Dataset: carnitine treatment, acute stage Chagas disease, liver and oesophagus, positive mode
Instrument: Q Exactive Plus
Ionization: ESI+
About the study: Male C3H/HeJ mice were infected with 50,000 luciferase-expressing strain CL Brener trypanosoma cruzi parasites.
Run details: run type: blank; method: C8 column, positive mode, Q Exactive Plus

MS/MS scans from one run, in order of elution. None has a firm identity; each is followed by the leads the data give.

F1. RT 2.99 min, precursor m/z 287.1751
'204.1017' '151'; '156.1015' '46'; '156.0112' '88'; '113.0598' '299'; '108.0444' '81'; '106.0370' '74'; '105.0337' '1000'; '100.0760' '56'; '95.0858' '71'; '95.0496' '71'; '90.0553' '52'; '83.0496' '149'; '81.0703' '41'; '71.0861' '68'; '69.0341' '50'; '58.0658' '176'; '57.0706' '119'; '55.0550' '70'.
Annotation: Ion C17H23N2O2+, likely [M+H]+ of C17H22N2O2; structure open.
Peak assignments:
- m/z 204.1017 C12H14NO2+
- m/z 156.1015 C8H14NO2+
- m/z 113.0598 C6H9O2+
- m/z 108.0444 C6H6NO+
- m/z 105.0337 C7H5O+
- m/z 100.0760 C5H10NO+
- m/z 95.0858 C7H11+
- m/z 95.0496 C6H7O+
- m/z 90.0553 C3H8NO2+
- m/z 83.0496 C5H7O+
- m/z 81.0703 C6H9+
- m/z 71.0861 C5H11+
- m/z 69.0341 C4H5O+
- m/z 58.0658 C3H8N+
- m/z 57.0706 C4H9+
- m/z 55.0550 C4H7+

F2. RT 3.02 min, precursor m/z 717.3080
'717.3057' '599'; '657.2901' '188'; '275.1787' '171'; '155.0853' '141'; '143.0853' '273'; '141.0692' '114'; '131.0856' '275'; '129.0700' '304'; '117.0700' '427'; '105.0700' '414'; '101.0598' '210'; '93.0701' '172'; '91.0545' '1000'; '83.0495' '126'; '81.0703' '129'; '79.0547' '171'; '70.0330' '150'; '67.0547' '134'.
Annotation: Losses from the precursor: C2H4O2 to 657.2901. By mass alone: 155.0853 C12H11+, 143.0853 C11H11+, 141.0692 C11H9+, 131.0856 C10H11+, 129.0700 C10H9+, 117.0700 C9H9+, 105.0700 C8H9+, 101.0598 C5H9O2+, 93.0701 C7H9+, 91.0545 C7H7+, 83.0495 C5H7O+, 81.0703 C6H9+, 79.0547 C6H7+, 67.0547 C5H7+. Often a marker: 91.0545 (benzyl or tropylium); isomers are possible. Candidate ion formulas, none certain: C37H49O14+, score 0.14; C32H49N2O16+, score 0.12.

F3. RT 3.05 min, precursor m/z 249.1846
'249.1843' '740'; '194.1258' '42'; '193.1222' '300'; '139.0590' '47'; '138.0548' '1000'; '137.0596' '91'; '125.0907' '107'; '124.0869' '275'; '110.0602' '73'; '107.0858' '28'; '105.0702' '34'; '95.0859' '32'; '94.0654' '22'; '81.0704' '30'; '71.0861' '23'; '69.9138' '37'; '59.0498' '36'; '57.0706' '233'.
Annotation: Best ion formula, uncertain: C16H25O2+.

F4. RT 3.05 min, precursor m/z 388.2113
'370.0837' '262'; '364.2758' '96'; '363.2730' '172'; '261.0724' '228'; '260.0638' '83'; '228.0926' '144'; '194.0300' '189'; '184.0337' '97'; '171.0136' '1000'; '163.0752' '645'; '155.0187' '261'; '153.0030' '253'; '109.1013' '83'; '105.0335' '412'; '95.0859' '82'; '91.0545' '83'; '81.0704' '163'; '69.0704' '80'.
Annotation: By mass alone: 109.1013 C8H13+, 95.0859 C7H11+, 91.0545 C7H7+, 81.0704 C6H9+, 69.0704 C5H9+.

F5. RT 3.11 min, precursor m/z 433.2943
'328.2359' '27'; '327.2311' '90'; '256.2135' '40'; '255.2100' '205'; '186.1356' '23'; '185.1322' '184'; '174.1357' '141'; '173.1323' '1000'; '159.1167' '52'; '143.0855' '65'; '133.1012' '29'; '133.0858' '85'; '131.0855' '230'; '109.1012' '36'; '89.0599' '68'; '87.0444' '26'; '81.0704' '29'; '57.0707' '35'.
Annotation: Tentatively CC(C)c1ccc2c(c1)CCC1C(C)(C(=O)OCCOCCOCCO)CCCC21C (C26H40O5, [M+H]+). Class: Prenol lipids.
Peak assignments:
- m/z 327.2311 C22H31O2+
- m/z 255.2100 C19H27+
- m/z 185.1322 C14H17+
- m/z 173.1323 C13H17+
- m/z 159.1167 C12H15+
- m/z 143.0855 C11H11+
- m/z 131.0855 C10H11+
Structure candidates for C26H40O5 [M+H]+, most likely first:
- 0.67 CC(C)c1ccc2c(c1)CCC1C(C)(C(=O)OCCOCCOCCO)CCCC21C
- 0.33 other

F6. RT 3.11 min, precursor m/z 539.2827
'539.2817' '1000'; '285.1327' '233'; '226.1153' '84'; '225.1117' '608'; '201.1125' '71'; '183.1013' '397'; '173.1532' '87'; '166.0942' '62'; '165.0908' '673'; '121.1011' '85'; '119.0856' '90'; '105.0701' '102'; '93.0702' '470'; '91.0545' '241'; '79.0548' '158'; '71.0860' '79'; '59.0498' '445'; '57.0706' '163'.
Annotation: Ion C26H44NaO10+, likely [M+Na]+ of C26H44O10; structure open.
Peak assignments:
- m/z 539.2817 precursor
- m/z 285.1327 C14H21O6+
- m/z 225.1117 C12H17O4+
- m/z 201.1125 C10H17O4+
- m/z 183.1013 C10H15O3+
- m/z 173.1532 C10H21O2+
- m/z 165.0908 C10H13O2+
- m/z 121.1011 C9H13+
- m/z 119.0856 C9H11+
- m/z 105.0701 C8H9+
- m/z 93.0702 C7H9+
- m/z 91.0545 C7H7+
- m/z 79.0548 C6H7+
- m/z 71.0860 C5H11+
- m/z 59.0498 C3H7O+
- m/z 57.0706 C4H9+

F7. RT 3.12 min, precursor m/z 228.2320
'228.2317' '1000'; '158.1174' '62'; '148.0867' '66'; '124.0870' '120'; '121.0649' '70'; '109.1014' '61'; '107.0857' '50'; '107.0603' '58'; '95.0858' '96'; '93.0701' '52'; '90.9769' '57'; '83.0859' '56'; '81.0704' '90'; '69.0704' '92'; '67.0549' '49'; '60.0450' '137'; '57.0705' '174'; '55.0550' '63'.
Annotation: Best ion formula, uncertain: C14H30NO+.
Peak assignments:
- m/z 228.2317 precursor
- m/z 109.1014 C8H13+
- m/z 107.0857 C8H11+
- m/z 95.0858 C7H11+
- m/z 93.0701 C7H9+
- m/z 83.0859 C6H11+
- m/z 81.0704 C6H9+
- m/z 69.0704 C5H9+
- m/z 67.0549 C5H7+
- m/z 60.0450 C2H6NO+
- m/z 57.0705 C4H9+
- m/z 55.0550 C4H7+

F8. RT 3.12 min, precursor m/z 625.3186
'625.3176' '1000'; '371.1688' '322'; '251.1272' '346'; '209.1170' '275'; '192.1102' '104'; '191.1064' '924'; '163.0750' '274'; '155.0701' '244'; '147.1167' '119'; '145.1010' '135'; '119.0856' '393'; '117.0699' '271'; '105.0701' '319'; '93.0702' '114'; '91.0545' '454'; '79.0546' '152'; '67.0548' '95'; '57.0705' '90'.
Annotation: By mass alone: 147.1167 C11H15+, 145.1010 C11H13+, 119.0856 C9H11+, 117.0699 C9H9+, 105.0701 C8H9+, 93.0702 C7H9+, 91.0545 C7H7+, 79.0546 C6H7+, 67.0548 C5H7+, 57.0705 C4H9+. Often a marker: 91.0545 (benzyl or tropylium); isomers are possible. Candidate ion formulas, none certain: C32H49O12+, score 0.12; C27H49N2O14+, score 0.09. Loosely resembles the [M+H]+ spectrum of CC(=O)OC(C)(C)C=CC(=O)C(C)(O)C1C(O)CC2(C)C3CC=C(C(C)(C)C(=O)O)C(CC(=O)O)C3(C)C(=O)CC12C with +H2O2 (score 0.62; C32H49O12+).

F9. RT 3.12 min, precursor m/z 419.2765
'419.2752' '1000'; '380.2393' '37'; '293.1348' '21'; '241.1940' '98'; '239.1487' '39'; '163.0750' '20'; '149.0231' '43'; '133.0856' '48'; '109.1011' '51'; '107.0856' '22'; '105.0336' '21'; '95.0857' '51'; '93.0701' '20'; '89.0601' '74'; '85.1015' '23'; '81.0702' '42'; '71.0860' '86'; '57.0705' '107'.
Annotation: By mass alone: 109.1011 C8H13+, 107.0856 C8H11+, 95.0857 C7H11+, 93.0701 C7H9+, 89.0601 C4H9O2+, 85.1015 C6H13+, 81.0702 C6H9+, 71.0860 C5H11+, 57.0705 C4H9+. Often a marker: 89.0601 (polyethylene glycol unit); isomers are possible.

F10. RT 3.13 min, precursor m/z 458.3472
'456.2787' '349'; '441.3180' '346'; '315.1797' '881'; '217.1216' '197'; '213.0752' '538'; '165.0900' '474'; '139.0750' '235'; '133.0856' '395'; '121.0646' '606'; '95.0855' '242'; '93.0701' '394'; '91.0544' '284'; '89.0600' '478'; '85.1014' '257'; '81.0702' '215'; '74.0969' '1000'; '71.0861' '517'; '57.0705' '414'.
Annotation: Best ion formula, uncertain: C25H48NO6+.
Peak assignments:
- m/z 315.1797 C16H27O6+
- m/z 217.1216 C14H17O2+
- m/z 213.0752 C10H13O5+
- m/z 139.0750 C8H11O2+
- m/z 121.0646 C8H9O+
- m/z 95.0855 C7H11+
- m/z 93.0701 C7H9+
- m/z 91.0544 C7H7+
- m/z 85.1014 C6H13+
- m/z 81.0702 C6H9+
- m/z 74.0969 C4H12N+
- m/z 71.0861 C5H11+
- m/z 57.0705 C4H9+
Structure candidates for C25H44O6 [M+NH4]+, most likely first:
- 0.14 CCCCCCCCCc1ccc(OCCOCCOCCOCCOCCO)cc1
- 0.86 other

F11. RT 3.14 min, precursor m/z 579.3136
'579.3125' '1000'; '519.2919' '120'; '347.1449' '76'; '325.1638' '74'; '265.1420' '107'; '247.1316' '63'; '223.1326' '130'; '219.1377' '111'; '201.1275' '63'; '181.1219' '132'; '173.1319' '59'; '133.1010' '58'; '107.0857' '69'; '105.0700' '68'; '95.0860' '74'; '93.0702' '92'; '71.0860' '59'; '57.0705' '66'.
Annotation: Losses from the precursor: C2H4O2 to 519.2919. By mass alone: 173.1319 C13H17+, 133.1010 C10H13+, 107.0857 C8H11+, 105.0700 C8H9+, 95.0860 C7H11+, 93.0702 C7H9+, 71.0860 C5H11+, 57.0705 C4H9+. Candidate ion formulas, none certain: C29H48NaO10+, score 0.23; C26H47N2O12+, score 0.08.

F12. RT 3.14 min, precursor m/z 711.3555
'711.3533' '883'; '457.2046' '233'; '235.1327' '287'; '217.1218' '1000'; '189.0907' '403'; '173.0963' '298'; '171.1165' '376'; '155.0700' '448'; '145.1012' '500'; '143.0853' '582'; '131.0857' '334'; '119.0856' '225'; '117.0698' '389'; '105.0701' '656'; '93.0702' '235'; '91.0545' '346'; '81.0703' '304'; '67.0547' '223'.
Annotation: By mass alone: 171.1165 C13H15+, 145.1012 C11H13+, 143.0853 C11H11+, 131.0857 C10H11+, 119.0856 C9H11+, 117.0698 C9H9+, 105.0701 C8H9+, 93.0702 C7H9+, 91.0545 C7H7+, 81.0703 C6H9+, 67.0547 C5H7+. Often a marker: 91.0545 (benzyl or tropylium); isomers are possible. Candidate ion formulas, none certain: C31H55N2O16+, score 0.17; C36H55O14+, score 0.15.

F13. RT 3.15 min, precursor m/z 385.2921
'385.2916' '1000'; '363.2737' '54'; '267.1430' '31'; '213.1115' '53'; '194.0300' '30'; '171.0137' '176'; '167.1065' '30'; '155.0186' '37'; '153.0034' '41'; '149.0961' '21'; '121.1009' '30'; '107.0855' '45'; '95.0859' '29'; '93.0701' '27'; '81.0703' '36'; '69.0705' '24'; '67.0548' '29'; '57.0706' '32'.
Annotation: Best ion formula, uncertain: C20H42NaO5+. Another ion of the same compound would help confirm this.

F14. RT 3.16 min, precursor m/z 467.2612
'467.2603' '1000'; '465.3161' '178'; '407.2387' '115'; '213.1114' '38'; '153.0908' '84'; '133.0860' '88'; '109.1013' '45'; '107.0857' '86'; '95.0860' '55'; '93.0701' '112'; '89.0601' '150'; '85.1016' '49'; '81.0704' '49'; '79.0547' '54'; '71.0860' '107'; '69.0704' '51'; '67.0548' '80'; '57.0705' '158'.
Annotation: Best ion formula, uncertain: C23H40NaO8+. The call may need more than this one scan.
Peak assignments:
- m/z 467.2603 precursor
- m/z 407.2387 C21H36NaO6+
- m/z 213.1114 C11H17O4+
- m/z 153.0908 C9H13O2+
- m/z 133.0860 C6H13O3+
- m/z 109.1013 C8H13+
- m/z 107.0857 C8H11+
- m/z 95.0860 C7H11+
- m/z 93.0701 C7H9+
- m/z 89.0601 C4H9O2+
- m/z 85.1016 C6H13+
- m/z 81.0704 C6H9+
- m/z 79.0547 C6H7+
- m/z 71.0860 C5H11+
- m/z 69.0704 C5H9+
- m/z 67.0548 C5H7+
- m/z 57.0705 C4H9+

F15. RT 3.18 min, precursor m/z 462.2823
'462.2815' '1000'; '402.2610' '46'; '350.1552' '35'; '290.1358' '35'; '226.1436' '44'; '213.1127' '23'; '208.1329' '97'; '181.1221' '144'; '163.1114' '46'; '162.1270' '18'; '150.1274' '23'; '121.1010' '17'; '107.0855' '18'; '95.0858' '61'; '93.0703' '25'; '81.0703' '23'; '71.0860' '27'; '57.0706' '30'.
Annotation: Best ion formula, uncertain: C24H41NNaO6+.
Peak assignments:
- m/z 462.2815 precursor
- m/z 402.2610 C22H37NNaO4+
- m/z 290.1358 C14H21NNaO4+
- m/z 226.1436 C12H20NO3+
- m/z 213.1127 C11H17O4+
- m/z 208.1329 C12H18NO2+
- m/z 181.1221 C11H17O2+
- m/z 163.1114 C11H15O+
- m/z 162.1270 C11H16N+
- m/z 150.1274 C10H16N+
- m/z 121.1010 C9H13+
- m/z 107.0855 C8H11+
- m/z 95.0858 C7H11+
- m/z 93.0703 C7H9+
- m/z 81.0703 C6H9+
- m/z 71.0860 C5H11+
- m/z 57.0706 C4H9+

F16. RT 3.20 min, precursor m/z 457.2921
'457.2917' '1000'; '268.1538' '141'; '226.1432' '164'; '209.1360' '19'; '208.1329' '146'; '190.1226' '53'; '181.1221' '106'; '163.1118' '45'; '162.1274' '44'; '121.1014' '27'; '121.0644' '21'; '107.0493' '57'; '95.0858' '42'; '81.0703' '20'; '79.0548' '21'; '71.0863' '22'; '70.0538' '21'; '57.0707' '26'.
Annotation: By mass alone: 162.1274 C11H16N+, 121.1014 C9H13+, 107.0493 C7H7O+, 95.0858 C7H11+, 81.0703 C6H9+, 79.0548 C6H7+, 71.0863 C5H11+, 57.0707 C4H9+. Candidate ion formulas, none certain: C23H41N2O7+, score 0.09.

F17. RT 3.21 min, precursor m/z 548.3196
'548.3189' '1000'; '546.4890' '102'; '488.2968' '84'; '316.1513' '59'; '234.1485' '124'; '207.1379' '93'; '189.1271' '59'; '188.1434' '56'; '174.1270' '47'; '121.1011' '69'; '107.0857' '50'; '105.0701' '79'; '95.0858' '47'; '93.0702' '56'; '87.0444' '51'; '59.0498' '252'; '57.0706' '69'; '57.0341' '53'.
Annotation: Losses from the precursor: C2H4O2 to 488.2968. By mass alone: 174.1270 C12H16N+, 121.1011 C9H13+, 107.0857 C8H11+, 105.0701 C8H9+, 95.0858 C7H11+, 93.0702 C7H9+, 87.0444 C4H7O2+, 59.0498 C3H7O+, 57.0706 C4H9+, 57.0341 C3H5O+.

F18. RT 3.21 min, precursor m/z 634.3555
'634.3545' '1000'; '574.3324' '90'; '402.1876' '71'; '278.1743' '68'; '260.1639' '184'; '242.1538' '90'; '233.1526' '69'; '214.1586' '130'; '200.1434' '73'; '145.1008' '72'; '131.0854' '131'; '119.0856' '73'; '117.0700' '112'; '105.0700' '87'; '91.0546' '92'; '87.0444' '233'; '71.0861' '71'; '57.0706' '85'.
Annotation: Best ion formula, uncertain: C30H48N7O8+. The call may need more than this one scan.
Peak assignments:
- m/z 634.3545 precursor
- m/z 574.3324 C28H44N7O6+
- m/z 278.1743 C16H24NO3+
- m/z 260.1639 C16H22NO2+
- m/z 242.1538 C16H20NO+
- m/z 214.1586 C15H20N+
- m/z 200.1434 C14H18N+
- m/z 145.1008 C11H13+
- m/z 131.0854 C10H11+
- m/z 119.0856 C9H11+
- m/z 117.0700 C9H9+
- m/z 105.0700 C8H9+
- m/z 91.0546 C7H7+
- m/z 87.0444 C4H7O2+
- m/z 71.0861 C5H11+
- m/z 57.0706 C4H9+

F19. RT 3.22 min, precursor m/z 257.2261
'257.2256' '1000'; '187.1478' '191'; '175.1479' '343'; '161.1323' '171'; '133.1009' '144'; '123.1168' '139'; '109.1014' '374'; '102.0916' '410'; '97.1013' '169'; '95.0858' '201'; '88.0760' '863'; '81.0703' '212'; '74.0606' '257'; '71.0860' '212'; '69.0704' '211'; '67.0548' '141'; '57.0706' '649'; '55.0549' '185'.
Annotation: Best ion formula, uncertain: C19H29+. May be an in-source fragment.
Peak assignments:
- m/z 257.2256 precursor
- m/z 187.1478 C14H19+
- m/z 175.1479 C13H19+
- m/z 161.1323 C12H17+
- m/z 133.1009 C10H13+
- m/z 123.1168 C9H15+
- m/z 109.1014 C8H13+
- m/z 97.1013 C7H13+
- m/z 95.0858 C7H11+
- m/z 81.0703 C6H9+
- m/z 71.0860 C5H11+
- m/z 69.0704 C5H9+
- m/z 67.0548 C5H7+
- m/z 57.0706 C4H9+
- m/z 55.0549 C4H7+

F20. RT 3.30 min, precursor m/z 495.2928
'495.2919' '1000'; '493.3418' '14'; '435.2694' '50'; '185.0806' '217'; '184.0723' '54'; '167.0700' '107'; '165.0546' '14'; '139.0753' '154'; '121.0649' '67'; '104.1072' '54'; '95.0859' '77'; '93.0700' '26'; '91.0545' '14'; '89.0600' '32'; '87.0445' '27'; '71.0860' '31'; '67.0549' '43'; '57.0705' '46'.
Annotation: Best ion formula, uncertain: C25H44NaO8+.
Peak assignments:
- m/z 495.2919 precursor
- m/z 185.0806 C9H13O4+
- m/z 184.0723 C9H12O4+•
- m/z 167.0700 C9H11O3+
- m/z 165.0546 C9H9O3+
- m/z 139.0753 C8H11O2+
- m/z 121.0649 C8H9O+
- m/z 95.0859 C7H11+
- m/z 93.0700 C7H9+
- m/z 91.0545 C7H7+
- m/z 89.0600 C4H9O2+
- m/z 87.0445 C4H7O2+
- m/z 71.0860 C5H11+
- m/z 67.0549 C5H7+
- m/z 57.0705 C4H9+

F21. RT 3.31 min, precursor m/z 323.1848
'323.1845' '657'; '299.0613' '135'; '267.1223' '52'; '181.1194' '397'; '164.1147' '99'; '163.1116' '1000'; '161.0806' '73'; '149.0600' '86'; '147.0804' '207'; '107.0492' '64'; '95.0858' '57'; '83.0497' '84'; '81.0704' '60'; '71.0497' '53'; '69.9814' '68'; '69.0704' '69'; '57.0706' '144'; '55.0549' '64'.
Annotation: Best ion formula, uncertain: C18H27O5+.
Peak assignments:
- m/z 323.1845 precursor
- m/z 267.1223 C14H19O5+
- m/z 163.1116 C11H15O+
- m/z 161.0806 C7H13O4+
- m/z 149.0600 C9H9O2+
- m/z 147.0804 C10H11O+
- m/z 107.0492 C7H7O+
- m/z 95.0858 C7H11+
- m/z 83.0497 C5H7O+
- m/z 81.0704 C6H9+
- m/z 71.0497 C4H7O+
- m/z 69.0704 C5H9+
- m/z 57.0706 C4H9+
- m/z 55.0549 C4H7+

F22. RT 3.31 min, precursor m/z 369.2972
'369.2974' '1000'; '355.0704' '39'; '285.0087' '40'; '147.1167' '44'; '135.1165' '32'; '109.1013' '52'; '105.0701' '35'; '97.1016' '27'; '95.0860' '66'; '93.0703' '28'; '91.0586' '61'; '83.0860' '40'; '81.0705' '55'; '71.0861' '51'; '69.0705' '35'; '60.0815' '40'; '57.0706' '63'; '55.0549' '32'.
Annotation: By mass alone: 147.1167 C11H15+, 135.1165 C10H15+, 109.1013 C8H13+, 105.0701 C8H9+, 97.1016 C7H13+, 95.0860 C7H11+, 93.0703 C7H9+, 83.0860 C6H11+, 81.0705 C6H9+, 71.0861 C5H11+, 69.0705 C5H9+, 60.0815 C3H10N+, 57.0706 C4H9+, 55.0549 C4H7+.

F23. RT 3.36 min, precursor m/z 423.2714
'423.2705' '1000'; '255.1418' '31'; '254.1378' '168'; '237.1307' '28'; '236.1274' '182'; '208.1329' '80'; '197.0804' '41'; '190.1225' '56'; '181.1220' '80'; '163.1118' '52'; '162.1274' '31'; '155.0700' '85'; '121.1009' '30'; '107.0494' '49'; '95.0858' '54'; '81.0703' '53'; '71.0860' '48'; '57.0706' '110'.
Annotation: By mass alone: 162.1274 C11H16N+, 121.1009 C9H13+, 107.0494 C7H7O+, 95.0858 C7H11+, 81.0703 C6H9+, 71.0860 C5H11+, 57.0706 C4H9+.

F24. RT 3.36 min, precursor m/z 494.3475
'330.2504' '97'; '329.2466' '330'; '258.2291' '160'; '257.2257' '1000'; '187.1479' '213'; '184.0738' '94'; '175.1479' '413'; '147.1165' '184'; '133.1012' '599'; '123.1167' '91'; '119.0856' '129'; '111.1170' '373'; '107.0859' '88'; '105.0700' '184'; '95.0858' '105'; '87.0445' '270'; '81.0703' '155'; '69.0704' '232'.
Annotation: Best ion formula, uncertain: C28H48NO6+.
Peak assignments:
- m/z 329.2466 C22H33O2+
- m/z 257.2257 C19H29+
- m/z 187.1479 C14H19+
- m/z 175.1479 C13H19+
- m/z 147.1165 C11H15+
- m/z 133.1012 C10H13+
- m/z 123.1167 C9H15+
- m/z 119.0856 C9H11+
- m/z 111.1170 C8H15+
- m/z 107.0859 C8H11+
- m/z 105.0700 C8H9+
- m/z 95.0858 C7H11+
- m/z 87.0445 C4H7O2+
- m/z 81.0703 C6H9+
- m/z 69.0704 C5H9+

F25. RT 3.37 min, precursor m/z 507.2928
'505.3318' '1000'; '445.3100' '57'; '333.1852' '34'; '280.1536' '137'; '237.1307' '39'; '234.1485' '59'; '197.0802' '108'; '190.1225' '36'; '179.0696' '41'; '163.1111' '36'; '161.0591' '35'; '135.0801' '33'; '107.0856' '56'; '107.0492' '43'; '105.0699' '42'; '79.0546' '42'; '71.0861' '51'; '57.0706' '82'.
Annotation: Best ion formula, uncertain: C26H44NaO8+. Some main peaks are unassigned, so the spectrum may be mixed.
